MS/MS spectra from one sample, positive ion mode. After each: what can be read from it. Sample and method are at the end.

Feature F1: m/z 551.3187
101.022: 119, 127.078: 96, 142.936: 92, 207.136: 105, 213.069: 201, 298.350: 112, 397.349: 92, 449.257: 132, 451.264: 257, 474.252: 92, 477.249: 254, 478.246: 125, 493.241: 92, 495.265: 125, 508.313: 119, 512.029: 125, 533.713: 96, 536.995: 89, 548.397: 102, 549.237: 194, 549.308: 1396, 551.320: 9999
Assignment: Ion formula probably C28H48NaO9+. This ion alone may not settle the call. Observed at 7.5 min.

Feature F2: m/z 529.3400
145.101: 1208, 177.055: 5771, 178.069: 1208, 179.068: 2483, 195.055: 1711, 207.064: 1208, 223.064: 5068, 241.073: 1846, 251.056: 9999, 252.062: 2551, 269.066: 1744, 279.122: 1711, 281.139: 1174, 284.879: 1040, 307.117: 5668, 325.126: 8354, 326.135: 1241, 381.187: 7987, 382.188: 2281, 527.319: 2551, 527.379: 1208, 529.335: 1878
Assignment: Ion formula probably C28H49O9+. Much of the strong signal is not assigned to this ion. Observed at 7.5 min.

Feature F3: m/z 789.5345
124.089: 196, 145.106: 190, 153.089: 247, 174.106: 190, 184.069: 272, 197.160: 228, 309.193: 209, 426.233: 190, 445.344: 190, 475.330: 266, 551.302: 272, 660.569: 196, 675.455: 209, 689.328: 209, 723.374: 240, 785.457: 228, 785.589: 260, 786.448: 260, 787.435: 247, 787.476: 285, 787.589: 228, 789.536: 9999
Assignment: The ion is C40H78NaO13+. This ion alone may not settle the call. Observed at 7.5 min.

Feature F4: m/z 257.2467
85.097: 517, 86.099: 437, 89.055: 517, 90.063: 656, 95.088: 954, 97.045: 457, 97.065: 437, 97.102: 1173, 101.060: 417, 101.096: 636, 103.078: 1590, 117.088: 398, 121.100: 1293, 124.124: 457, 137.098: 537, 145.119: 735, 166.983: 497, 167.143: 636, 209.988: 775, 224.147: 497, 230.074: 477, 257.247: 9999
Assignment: Ion C16H33O2+, likely [M+H]+ of C16H32O2; structure open. Observed at 7.5 min.

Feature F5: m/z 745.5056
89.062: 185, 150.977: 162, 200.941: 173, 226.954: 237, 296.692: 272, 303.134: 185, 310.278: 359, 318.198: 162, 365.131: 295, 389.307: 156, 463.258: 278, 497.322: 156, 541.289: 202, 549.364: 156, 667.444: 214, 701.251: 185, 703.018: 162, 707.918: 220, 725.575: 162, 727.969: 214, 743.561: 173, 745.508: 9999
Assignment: Ion formula probably C38H74NaO12+. This scan alone may not settle the call. Observed at 7.6 min.

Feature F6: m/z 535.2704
172.099: 144, 405.204: 398 = C24H27N3O3+•, 406.211: 618 = C24H28N3O3+, 419.223: 879 = C28H27N4+, 420.226: 284, 421.225: 193, 433.203: 466, 434.248: 724 = C31H32NO+, 435.251: 580, 447.219: 1755, 448.211: 421 = C30H28N2O2+•, 449.253: 178, 461.228: 250, 461.262: 171, 477.234: 148, 478.220: 193, 506.232: 500 = C31H30N4O3+•, 507.276: 735 = C32H35N4O2+ loss of CO, 508.273: 148, 519.254: 201 = C33H33N3O3+•, 533.374: 209, 535.270: 9999 = C33H35N4O3+ (precursor)
Assignment: Ion formula probably C33H35N4O3+. Class: Tetrapyrroles and derivatives. Confidence 0.57. Observed at 7.6 min.

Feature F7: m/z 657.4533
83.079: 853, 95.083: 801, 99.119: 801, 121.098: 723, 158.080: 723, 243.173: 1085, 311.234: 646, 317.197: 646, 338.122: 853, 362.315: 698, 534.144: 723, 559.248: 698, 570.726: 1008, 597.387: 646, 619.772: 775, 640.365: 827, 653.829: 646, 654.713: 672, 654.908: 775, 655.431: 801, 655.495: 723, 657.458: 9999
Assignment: The ion is C34H66NaO10+. This ion alone may not settle the call. Observed at 7.6 min.

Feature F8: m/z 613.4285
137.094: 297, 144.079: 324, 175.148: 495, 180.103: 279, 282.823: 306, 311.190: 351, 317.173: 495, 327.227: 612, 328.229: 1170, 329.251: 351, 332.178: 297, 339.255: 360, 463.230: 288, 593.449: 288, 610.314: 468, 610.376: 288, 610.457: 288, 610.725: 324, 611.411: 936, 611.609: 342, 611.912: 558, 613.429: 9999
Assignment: The ion is C32H62NaO9+. This ion alone may not settle the call. Observed at 7.6 min.

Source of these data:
Source: Homo sapiens
Instrument: maXis
Run details: material: feces
Project: Danone fermentation study
